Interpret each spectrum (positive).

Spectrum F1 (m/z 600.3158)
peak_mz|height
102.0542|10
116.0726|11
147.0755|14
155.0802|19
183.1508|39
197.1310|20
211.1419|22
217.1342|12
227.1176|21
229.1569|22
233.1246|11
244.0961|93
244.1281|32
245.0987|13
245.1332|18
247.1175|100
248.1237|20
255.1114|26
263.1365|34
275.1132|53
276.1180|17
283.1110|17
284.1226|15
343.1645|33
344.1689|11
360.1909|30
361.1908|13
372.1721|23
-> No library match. No confident formula. Small ions: 147.0755 C5H11N2O3+, 102.0542 C4H8NO2+. tR 6.3 min.

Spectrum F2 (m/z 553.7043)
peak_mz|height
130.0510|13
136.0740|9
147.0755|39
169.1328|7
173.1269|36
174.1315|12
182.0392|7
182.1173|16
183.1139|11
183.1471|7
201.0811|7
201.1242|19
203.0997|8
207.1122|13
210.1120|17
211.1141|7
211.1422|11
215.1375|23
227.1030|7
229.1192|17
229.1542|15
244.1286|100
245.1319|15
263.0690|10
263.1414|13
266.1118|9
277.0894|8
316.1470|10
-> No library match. No confident formula. Small ions: 169.1328 C9H17N2O+, 147.0755 C5H11N2O3+. tR 6.3 min.

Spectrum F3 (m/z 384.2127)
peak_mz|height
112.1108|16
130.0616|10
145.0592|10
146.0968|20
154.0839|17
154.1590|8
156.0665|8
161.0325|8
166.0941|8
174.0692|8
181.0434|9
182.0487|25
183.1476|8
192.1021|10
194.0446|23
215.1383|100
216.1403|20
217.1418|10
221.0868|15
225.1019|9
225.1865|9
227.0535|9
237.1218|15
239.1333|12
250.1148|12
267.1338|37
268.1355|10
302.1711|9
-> Ion formula probably C18H30N3O6+. Estimated probability 0.58. tR 6.4 min.
Annotated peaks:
  m/z 112.1108 C7H14N+
  m/z 145.0592 C5H9N2O3+
  m/z 154.1590 C10H20N+
  m/z 183.1476 C10H19N2O+
  m/z 194.0446 C9H8NO4+
  m/z 215.1383 C10H19N2O3+
  m/z 227.0535 C10H11O6+
  m/z 237.1218 C12H17N2O3+
  m/z 267.1338 C13H19N2O4+

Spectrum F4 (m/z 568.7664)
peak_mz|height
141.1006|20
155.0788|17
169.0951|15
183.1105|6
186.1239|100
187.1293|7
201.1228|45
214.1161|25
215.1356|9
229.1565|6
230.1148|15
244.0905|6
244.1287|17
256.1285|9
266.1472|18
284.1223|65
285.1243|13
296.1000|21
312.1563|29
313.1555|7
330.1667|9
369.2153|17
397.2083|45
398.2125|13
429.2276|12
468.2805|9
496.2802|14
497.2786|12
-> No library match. No confident formula. tR 6.5 min.

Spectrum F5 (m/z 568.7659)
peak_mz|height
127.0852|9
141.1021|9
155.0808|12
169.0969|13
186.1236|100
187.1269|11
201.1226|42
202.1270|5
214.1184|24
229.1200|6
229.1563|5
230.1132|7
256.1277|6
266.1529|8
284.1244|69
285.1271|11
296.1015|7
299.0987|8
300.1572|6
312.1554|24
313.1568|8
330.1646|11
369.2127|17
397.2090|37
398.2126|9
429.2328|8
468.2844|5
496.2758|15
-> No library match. No confident formula. Small ions: 155.0808 C7H11N2O2+, 141.1021 C7H13N2O+. tR 6.5 min.

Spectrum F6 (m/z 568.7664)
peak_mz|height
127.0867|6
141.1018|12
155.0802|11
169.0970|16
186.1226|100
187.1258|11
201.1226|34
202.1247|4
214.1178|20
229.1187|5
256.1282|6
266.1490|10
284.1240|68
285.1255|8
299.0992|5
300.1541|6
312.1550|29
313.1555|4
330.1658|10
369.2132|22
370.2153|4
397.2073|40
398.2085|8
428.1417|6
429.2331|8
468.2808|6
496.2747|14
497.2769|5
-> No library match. No confident formula. Small ions: 141.1018 C7H13N2O+, 127.0867 C6H11N2O+. tR 6.6 min.

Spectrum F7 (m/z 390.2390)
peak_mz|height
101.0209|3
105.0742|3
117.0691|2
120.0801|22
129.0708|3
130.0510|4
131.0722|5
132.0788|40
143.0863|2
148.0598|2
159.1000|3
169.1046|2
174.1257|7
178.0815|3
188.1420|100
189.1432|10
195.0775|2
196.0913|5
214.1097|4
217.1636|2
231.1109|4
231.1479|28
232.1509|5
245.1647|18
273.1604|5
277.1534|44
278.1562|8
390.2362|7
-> Ion formula probably C21H32N3O4+. Estimated probability 0.78. tR 6.6 min.
Annotated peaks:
  m/z 120.0801 C8H10N+
  m/z 188.1420 C13H18N+
  m/z 231.1479 C14H19N2O+
  m/z 245.1647 C15H21N2O+
  m/z 277.1534 C15H21N2O3+
  m/z 390.2362 C21H32N3O4+ precursor

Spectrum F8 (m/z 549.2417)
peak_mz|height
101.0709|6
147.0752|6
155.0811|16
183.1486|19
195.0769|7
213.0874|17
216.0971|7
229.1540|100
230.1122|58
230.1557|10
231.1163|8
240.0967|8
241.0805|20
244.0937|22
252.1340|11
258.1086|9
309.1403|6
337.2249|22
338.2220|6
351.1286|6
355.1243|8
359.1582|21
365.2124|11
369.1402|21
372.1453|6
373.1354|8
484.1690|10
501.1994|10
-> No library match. No confident formula. Small ions: 155.0811 C7H11N2O2+, 147.0752 C5H11N2O3+, 101.0709 C4H9N2O+. tR 6.6 min.

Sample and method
Organism or sample type: Cutibacterium acnes
Mass spectrometer: maXis
Sample metadata: treatment: monoculture; medium: BHI broth, anaerobic; strain: KPA171202; material: culture supernatant; time: day 8; extract: methanol-water (4:1)
Study: C.acnes and S.aureus BHI coculture
Repository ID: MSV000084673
